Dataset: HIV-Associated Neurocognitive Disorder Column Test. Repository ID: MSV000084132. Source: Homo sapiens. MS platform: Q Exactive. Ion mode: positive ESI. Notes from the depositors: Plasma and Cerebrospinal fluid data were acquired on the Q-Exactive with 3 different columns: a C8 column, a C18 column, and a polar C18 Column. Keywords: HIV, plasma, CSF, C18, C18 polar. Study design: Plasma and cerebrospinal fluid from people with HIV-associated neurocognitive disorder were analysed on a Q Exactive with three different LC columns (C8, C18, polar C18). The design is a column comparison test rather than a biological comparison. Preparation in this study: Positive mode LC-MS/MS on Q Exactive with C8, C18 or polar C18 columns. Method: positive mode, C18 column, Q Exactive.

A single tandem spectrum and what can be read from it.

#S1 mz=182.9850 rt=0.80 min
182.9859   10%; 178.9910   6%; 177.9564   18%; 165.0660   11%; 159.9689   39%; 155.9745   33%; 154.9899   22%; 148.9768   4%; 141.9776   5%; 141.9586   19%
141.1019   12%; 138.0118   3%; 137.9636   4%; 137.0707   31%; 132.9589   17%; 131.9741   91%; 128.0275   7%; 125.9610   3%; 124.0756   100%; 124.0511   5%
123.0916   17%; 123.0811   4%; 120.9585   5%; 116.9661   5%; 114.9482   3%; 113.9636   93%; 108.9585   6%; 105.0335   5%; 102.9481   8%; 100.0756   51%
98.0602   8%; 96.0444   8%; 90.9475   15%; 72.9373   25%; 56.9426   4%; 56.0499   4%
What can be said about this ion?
Reads as inorganic or metal-containing ion. A better scan would help confirm this. (p = 0.78)
